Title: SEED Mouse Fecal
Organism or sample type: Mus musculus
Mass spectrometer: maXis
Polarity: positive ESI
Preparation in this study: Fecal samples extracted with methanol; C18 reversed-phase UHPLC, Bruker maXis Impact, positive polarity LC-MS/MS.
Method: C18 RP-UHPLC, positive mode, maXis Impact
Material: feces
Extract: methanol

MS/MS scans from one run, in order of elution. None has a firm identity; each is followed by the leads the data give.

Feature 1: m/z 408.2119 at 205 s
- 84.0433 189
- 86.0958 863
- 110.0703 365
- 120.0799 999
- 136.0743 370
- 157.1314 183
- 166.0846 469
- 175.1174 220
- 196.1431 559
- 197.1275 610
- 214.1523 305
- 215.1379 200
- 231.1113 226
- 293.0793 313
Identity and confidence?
Tentatively Glu-Ile-Phe, CCC(C)C(NC(=O)C(N)CCC(=O)O)C(=O)NC(Cc1ccccc1)C(=O)O or a related isomer (C20H29N3O6, [M+H]+). This scan alone may not settle the call. Estimated probability 0.51.
Peak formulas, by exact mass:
- 231.1113: C13H15N2O2+ loss of C7H15NO4
- 215.1379: C10H19N2O3+ loss of C10H11NO3
- 197.1275: C10H17N2O2+
- 196.1431: C10H18N3O+
- 166.0846: C9H12NO2+
- 136.0743: C8H10NO+
- 120.0799: C8H10N+
- 110.0703: C5H8N3+
- 86.0958: C5H12N+
- 84.0433: C4H6NO+
Candidates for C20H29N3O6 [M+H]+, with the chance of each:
- Glu-Leu-Phe, CC(C)CC(NC(=O)C(N)CCC(=O)O)C(=O)NC(Cc1ccccc1)C(=O)O (0.29)
- Glu-Ile-Phe, CCC(C)C(NC(=O)C(N)CCC(=O)O)C(=O)NC(Cc1ccccc1)C(=O)O (0.23)
- other (0.48)

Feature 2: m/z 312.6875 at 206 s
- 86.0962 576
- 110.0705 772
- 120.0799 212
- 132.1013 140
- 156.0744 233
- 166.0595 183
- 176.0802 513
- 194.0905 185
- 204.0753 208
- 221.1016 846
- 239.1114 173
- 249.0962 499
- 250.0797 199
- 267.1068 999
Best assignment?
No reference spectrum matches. Formula: undetermined. By mass alone: 110.0705 C5H8N3+, 86.0962 C5H12N+.

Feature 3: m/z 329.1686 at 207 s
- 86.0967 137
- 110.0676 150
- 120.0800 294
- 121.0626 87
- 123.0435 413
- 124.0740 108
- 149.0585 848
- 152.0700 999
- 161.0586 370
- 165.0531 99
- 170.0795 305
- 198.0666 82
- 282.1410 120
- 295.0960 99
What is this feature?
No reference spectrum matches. Ranked ion formulas (unconfirmed): C15H25N2O6+, score 0.17. By mass alone: 152.0700 C8H10NO2+, 123.0435 C7H7O2+, 120.0800 C8H10N+, 86.0967 C5H12N+.

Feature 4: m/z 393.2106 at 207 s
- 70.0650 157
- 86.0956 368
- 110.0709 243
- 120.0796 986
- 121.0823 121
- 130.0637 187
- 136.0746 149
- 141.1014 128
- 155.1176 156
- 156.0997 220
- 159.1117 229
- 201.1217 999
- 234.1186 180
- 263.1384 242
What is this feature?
Tentatively Leu-Asn-Phe, CC(C)CC(N)C(=O)NC(CC(N)=O)C(=O)NC(Cc1ccccc1)C(=O)O or a related isomer (C19H28N4O5, [M+H]+). Estimated probability 0.52.
Peak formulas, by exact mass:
- 263.1384: C14H19N2O3+ loss of C5H10N2O2
- 201.1217: C9H17N2O3+ loss of C10H12N2O2
- 159.1117: C7H15N2O2+
- 155.1176: C8H15N2O+
- 141.1014: C7H13N2O+
- 136.0746: C8H10NO+
- 130.0637: C9H8N+
- 120.0796: C8H10N+
- 110.0709: C5H8N3+
- 86.0956: C5H12N+
- 70.0650: C4H8N+

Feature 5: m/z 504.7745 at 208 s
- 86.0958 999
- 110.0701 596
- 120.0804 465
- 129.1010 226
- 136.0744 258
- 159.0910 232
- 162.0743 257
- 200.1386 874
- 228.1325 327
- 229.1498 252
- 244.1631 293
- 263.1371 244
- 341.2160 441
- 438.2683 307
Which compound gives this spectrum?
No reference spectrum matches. Formula: undetermined. By mass alone: 159.0910 C10H11N2+, 120.0804 C8H10N+, 110.0701 C5H8N3+, 86.0958 C5H12N+.

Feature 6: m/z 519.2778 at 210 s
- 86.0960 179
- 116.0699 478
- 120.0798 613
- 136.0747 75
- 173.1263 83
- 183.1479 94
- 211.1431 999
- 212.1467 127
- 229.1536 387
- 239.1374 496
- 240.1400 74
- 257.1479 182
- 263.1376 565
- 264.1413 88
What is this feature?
Ion C26H39N4O7+, likely [M+H]+ of C26H38N4O7; structure open. Estimated probability 0.89.
Peak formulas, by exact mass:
- 263.1376: C14H19N2O3+
- 257.1479: C12H21N2O4+
- 239.1374: C12H19N2O3+
- 229.1536: C11H21N2O3+
- 211.1431: C11H19N2O2+
- 183.1479: C10H19N2O+
- 136.0747: C8H10NO+
- 120.0798: C8H10N+
- 116.0699: C5H10NO2+
- 86.0960: C5H12N+

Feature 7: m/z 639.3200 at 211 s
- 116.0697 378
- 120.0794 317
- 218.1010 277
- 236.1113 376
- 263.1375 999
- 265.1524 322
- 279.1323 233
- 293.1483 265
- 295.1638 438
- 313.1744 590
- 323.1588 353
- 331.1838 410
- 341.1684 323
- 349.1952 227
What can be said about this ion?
Best ion formula, uncertain: C30H47N4O11+. Estimated probability 0.64.
Peak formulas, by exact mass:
- 349.1952: C15H29N2O7+
- 341.1684: C16H25N2O6+
- 331.1838: C15H27N2O6+
- 323.1588: C16H23N2O5+
- 313.1744: C15H25N2O5+
- 295.1638: C15H23N2O4+
- 293.1483: C15H21N2O4+
- 279.1323: C14H19N2O4+
- 265.1524: C14H21N2O3+
- 263.1375: C14H19N2O3+
- 236.1113: C9H18NO6+
- 218.1010: C9H16NO5+
- 120.0794: C8H10N+
- 116.0697: C5H10NO2+
Candidates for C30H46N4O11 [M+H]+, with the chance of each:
- CC(C)CC(NC(=O)C(NCC(=O)C(O)C(O)C(O)CO)C(C)O)C(=O)NC(Cc1ccccc1)C(=O)N1CCCC1C(=O)O (in silico) (0.14)
- other (0.86)

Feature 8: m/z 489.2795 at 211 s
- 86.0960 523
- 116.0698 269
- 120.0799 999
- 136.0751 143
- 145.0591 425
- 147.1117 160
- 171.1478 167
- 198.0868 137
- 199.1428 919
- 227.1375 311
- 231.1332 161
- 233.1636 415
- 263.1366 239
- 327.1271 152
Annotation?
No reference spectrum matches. Ranked ion formulas (unconfirmed): C24H37N6O5+, score 0.13. By mass alone: 147.1117 C6H15N2O2+, 136.0751 C8H10NO+, 120.0799 C8H10N+, 116.0698 C5H10NO2+, 86.0960 C5H12N+.

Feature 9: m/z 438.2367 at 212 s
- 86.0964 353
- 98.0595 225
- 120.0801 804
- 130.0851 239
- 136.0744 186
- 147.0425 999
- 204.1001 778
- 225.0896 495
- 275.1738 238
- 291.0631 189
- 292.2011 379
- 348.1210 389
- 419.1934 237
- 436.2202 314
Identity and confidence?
Likely Dicoumaroyl Spermidine, O=C(C=Cc1ccc(O)cc1)NCCCCNCCCNC(=O)C=Cc1ccc(O)cc1 or a close isomer (C25H31N3O4, [M+H]+). Estimated probability 0.72.
Peak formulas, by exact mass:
- 292.2011: C16H26N3O2+ loss of C9H6O2
- 275.1738: C16H23N2O2+ loss of C9H9NO2
- 225.0896: C15H13O2+
- 204.1001: C12H14NO2+
- 147.0425: C9H7O2+
- 136.0744: C8H10NO+
- 130.0851: C6H12NO2+
- 120.0801: C8H10N+
- 98.0595: C5H8NO+
- 86.0964: C5H12N+
Candidates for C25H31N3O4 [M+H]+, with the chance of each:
- Dicoumaroyl Spermidine, O=C(C=Cc1ccc(O)cc1)NCCCCNCCCNC(=O)C=Cc1ccc(O)cc1 (0.47)
- O=C1CC(c2ccc(O)cc2)NCCCN(C(=O)C=Cc2ccc(O)cc2)CCCCN1 (0.18)
- other (0.35)

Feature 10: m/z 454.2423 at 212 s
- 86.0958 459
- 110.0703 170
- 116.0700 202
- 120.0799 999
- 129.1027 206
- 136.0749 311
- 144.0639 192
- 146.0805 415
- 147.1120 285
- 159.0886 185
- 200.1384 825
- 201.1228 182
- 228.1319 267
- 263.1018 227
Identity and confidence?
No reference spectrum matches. Formula: undetermined. By mass alone: 147.1120 C6H15N2O2+, 146.0805 C6H12NO3+, 136.0749 C8H10NO+, 120.0799 C8H10N+, 116.0700 C5H10NO2+, 110.0703 C5H8N3+, 86.0958 C5H12N+.

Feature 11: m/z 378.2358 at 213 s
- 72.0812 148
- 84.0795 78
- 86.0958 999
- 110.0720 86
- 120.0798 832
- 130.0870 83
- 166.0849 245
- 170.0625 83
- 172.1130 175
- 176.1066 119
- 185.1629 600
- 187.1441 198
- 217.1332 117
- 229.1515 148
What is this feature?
Tentatively Val-Leu-Phe, CC(C)CC(NC(=O)C(N)C(C)C)C(=O)NC(Cc1ccccc1)C(=O)O or a related isomer (C20H31N3O4, [M+H]+). Estimated probability 0.51.
Peak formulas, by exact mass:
- 217.1332: C13H17N2O+ loss of C7H15NO3
- 187.1441: C9H19N2O2+ loss of C11H13NO2
- 185.1629: C10H21N2O+ loss of C10H11NO3
- 176.1066: C11H14NO+
- 166.0849: C9H12NO2+
- 120.0798: C8H10N+
- 86.0958: C5H12N+
- 84.0795: C5H10N+
- 72.0812: C4H10N+

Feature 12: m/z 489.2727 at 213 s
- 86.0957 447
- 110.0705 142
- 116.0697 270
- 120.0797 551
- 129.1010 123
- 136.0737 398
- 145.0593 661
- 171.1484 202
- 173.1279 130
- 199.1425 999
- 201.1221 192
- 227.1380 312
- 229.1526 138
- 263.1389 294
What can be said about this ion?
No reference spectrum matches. Formula: undetermined. By mass alone: 171.1484 C9H19N2O+, 145.0593 C5H9N2O3+, 120.0797 C8H10N+, 116.0697 C5H10NO2+, 110.0705 C5H8N3+, 86.0957 C5H12N+.

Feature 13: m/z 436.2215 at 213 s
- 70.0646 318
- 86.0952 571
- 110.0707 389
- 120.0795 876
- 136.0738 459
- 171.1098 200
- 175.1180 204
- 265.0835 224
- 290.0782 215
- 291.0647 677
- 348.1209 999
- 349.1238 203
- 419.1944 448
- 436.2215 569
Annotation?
Ion C25H30N3O4+, likely [M+H]+ of C25H29N3O4; structure open. This scan alone may not settle the call. Estimated probability 0.83.
Peak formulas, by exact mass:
- 436.2215: C25H30N3O4+ (precursor)
- 419.1944: C25H27N2O4+ loss of NH3
- 348.1209: C21H18NO4+ loss of C4H12N2
- 291.0647: C18H11O4+ loss of C7H19N3
- 290.0782: C18H12NO3+ loss of C7H18N2O
- 120.0795: C8H10N+
- 110.0707: C5H8N3+
- 86.0952: C5H12N+
- 70.0646: C4H8N+
Candidates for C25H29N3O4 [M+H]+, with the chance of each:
- Cadabicine, O=C1C=Cc2ccc(O)c(c2)Oc2ccc(cc2)C=CC(=O)NCCCNCCCCN1 (0.17)
- O=C1C=Cc2ccc(cc2)Oc2cc(ccc2O)C=CC(=O)NCCCNCCCCN1 (in silico) (0.05)
- other (0.78)

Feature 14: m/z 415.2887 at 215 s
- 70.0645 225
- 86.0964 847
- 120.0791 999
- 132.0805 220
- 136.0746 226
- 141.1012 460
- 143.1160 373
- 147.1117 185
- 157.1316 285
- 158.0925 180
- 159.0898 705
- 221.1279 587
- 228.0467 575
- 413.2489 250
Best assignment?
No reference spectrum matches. Formula: undetermined. By mass alone: 147.1117 C6H15N2O2+, 132.0805 C9H10N+, 86.0964 C5H12N+, 70.0645 C4H8N+.

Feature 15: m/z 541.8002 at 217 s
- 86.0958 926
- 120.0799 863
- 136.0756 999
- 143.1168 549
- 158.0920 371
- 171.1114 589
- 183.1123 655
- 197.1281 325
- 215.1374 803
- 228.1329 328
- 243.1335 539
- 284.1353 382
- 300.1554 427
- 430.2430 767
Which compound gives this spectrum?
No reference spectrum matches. Formula: undetermined. By mass alone: 136.0756 C8H10NO+, 120.0799 C8H10N+, 86.0958 C5H12N+.

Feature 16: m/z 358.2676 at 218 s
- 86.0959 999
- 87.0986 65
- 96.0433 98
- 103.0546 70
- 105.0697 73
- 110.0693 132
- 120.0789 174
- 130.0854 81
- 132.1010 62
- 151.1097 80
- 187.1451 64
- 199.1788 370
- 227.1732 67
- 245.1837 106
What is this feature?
Tentatively Leu-Leu-Ile, CCC(C)C(NC(=O)C(CC(C)C)NC(=O)C(N)CC(C)C)C(=O)O or a related isomer (C18H35N3O4, [M+H]+). This scan alone may not settle the call. Estimated probability 0.50.
Peak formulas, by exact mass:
- 245.1837: C12H25N2O3+ loss of C6H11NO
- 227.1732: C12H23N2O2+ loss of C6H13NO2
- 199.1788: C11H23N2O+ loss of C7H13NO3
- 132.1010: C6H14NO2+
- 130.0854: C6H12NO2+
- 105.0697: C8H9+
- 103.0546: C8H7+
- 96.0433: C5H6NO+
- 86.0959: C5H12N+
Candidates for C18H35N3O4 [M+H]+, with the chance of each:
- Leu-leu-leu, CC(C)CC(N)C(=O)NC(CC(C)C)C(=O)NC(CC(C)C)C(=O)O (0.12)
- Leu-Leu-Ile, CCC(C)C(NC(=O)C(CC(C)C)NC(=O)C(N)CC(C)C)C(=O)O (0.03)
- Ile-Ile-Ile, CCC(C)C(N)C(=O)NC(C(=O)NC(C(=O)O)C(C)CC)C(C)CC (0.03)
- other (0.82)

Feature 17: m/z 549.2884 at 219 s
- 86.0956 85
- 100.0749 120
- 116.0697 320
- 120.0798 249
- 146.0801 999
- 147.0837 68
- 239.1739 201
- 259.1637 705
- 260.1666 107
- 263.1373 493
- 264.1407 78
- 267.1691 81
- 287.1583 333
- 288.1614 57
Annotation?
Best ion formula, uncertain: C27H41N4O8+. Estimated probability 0.63.
Peak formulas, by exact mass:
- 287.1583: C13H23N2O5+
- 267.1691: C14H23N2O3+
- 263.1373: C14H19N2O3+
- 259.1637: C12H23N2O4+
- 239.1739: C13H23N2O2+
- 146.0801: C6H12NO3+
- 120.0798: C8H10N+
- 116.0697: C5H10NO2+
- 100.0749: C5H10NO+
- 86.0956: C5H12N+

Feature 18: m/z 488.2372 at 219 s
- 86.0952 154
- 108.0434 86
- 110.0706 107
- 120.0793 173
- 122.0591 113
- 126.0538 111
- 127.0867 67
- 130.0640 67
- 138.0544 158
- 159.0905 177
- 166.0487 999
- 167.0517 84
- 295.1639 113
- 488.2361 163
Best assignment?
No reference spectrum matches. Formula: undetermined. By mass alone: 159.0905 C10H11N2+, 138.0544 C7H8NO2+, 130.0640 C9H8N+, 127.0867 C6H11N2O+, 110.0706 C5H8N3+, 86.0952 C5H12N+.

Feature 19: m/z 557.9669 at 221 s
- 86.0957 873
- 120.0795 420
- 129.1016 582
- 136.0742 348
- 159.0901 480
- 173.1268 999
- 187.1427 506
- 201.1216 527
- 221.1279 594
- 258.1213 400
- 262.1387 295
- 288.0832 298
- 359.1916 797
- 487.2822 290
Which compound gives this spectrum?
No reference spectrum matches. Formula: undetermined. By mass alone: 159.0901 C10H11N2+, 129.1016 C6H13N2O+, 120.0795 C8H10N+, 86.0957 C5H12N+.

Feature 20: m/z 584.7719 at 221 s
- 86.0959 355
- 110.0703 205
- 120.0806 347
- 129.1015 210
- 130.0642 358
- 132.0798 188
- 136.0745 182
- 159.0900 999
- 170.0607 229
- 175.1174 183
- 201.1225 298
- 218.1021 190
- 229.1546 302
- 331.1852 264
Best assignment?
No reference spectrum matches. Formula: undetermined. By mass alone: 132.0798 C9H10N+, 130.0642 C9H8N+, 129.1015 C6H13N2O+, 120.0806 C8H10N+, 110.0703 C5H8N3+, 86.0959 C5H12N+.

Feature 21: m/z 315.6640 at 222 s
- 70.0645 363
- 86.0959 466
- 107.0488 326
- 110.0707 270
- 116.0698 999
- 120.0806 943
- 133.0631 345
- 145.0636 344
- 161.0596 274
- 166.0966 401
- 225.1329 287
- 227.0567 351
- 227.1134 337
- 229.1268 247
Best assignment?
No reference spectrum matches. Formula: undetermined. By mass alone: 110.0707 C5H8N3+, 107.0488 C7H7O+, 86.0959 C5H12N+, 70.0645 C4H8N+.

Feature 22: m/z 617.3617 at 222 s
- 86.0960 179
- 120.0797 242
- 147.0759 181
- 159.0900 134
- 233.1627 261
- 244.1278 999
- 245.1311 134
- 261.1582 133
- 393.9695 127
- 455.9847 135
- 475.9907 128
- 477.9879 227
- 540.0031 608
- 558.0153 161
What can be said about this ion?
Ion C31H49N6O7+, likely [M+H]+ of C31H48N6O7; structure open. Estimated probability 0.86.
Peak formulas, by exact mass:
- 261.1582: C15H21N2O2+
- 244.1278: C10H18N3O4+
- 233.1627: C14H21N2O+
- 159.0900: C10H11N2+
- 147.0759: C5H11N2O3+
- 120.0797: C8H10N+
- 86.0960: C5H12N+

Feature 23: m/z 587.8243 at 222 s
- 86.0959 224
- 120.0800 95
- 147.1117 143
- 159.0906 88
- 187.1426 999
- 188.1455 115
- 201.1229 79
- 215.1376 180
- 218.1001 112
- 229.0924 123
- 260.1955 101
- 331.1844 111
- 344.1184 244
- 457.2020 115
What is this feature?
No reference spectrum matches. Formula: undetermined. By mass alone: 159.0906 C10H11N2+, 147.1117 C6H15N2O2+, 120.0800 C8H10N+, 86.0959 C5H12N+.

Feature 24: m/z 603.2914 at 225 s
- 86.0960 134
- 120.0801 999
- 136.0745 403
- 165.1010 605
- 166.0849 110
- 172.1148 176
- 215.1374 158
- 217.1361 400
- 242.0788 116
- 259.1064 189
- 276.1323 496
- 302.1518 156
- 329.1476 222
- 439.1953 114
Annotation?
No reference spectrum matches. Formula: undetermined. By mass alone: 120.0801 C8H10N+, 86.0960 C5H12N+.

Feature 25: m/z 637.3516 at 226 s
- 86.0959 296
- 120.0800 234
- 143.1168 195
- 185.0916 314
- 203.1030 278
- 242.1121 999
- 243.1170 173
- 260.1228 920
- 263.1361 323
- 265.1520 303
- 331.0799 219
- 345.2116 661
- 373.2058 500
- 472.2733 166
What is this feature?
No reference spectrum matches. Formula: undetermined. By mass alone: 120.0800 C8H10N+, 86.0959 C5H12N+.

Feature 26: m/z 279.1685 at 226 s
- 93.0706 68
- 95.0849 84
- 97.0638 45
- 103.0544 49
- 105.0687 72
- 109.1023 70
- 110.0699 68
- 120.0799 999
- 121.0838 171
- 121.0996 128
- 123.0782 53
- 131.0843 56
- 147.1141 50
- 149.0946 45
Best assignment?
Tentatively Phenylalanylisoleucine, CCC(C)C(NC(=O)C(N)Cc1ccccc1)C(=O)O or a related isomer (C15H22N2O3, [M+H]+). Estimated probability 0.59.
Peak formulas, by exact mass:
- 149.0946: C10H13O+ loss of C5H10N2O2
- 131.0843: C10H11+ loss of C5H12N2O3
- 121.0996: C9H13+ loss of C6H10N2O3
- 120.0799: C8H10N+ loss of C7H13NO3
- 105.0687: C8H9+ loss of C7H14N2O3
- 103.0544: C8H7+ loss of C7H16N2O3
- 97.0638: C6H9O+ loss of C9H14N2O2
- 95.0849: C7H11+ loss of C8H12N2O3

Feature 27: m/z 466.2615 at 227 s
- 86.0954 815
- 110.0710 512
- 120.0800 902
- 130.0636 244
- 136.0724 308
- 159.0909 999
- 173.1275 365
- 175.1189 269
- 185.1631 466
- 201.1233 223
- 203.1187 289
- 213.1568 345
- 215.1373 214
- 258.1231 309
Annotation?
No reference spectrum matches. Formula: undetermined. By mass alone: 159.0909 C10H11N2+, 120.0800 C8H10N+, 86.0954 C5H12N+.

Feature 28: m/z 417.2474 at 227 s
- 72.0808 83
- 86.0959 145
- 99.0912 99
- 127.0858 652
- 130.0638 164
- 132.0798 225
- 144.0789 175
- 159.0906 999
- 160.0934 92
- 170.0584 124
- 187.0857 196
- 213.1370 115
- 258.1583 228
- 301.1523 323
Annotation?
Ion C22H33N4O4+, likely [M+H]+ of C22H32N4O4; structure open. Estimated probability 0.99.
Peak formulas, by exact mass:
- 301.1523: C17H21N2O3+ loss of C5H12N2O
- 258.1583: C15H20N3O+ loss of C7H13NO3
- 213.1370: C14H17N2+
- 187.0857: C11H11N2O+
- 170.0584: C11H8NO+
- 159.0906: C10H11N2+
- 132.0798: C9H10N+
- 130.0638: C9H8N+
- 127.0858: C6H11N2O+
- 99.0912: C5H11N2+
- 86.0959: C5H12N+
- 72.0808: C4H10N+
Candidates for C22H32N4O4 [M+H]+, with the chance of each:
- CC(C)CC(NC(=O)C(Cc1c[nH]c2ccccc12)NC(=O)C(N)C(C)C)C(=O)O (0.08)
- CCC(C)C(NC(=O)C(Cc1c[nH]c2ccccc12)NC(=O)C(N)C(C)C)C(=O)O (0.05)
- other (0.87)

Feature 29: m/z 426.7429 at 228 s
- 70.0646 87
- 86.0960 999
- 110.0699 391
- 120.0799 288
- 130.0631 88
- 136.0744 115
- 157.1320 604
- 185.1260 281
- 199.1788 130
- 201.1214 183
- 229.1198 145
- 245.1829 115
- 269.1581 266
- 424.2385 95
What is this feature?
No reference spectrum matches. Formula: undetermined. By mass alone: 120.0799 C8H10N+, 110.0699 C5H8N3+, 86.0960 C5H12N+, 70.0646 C4H8N+.
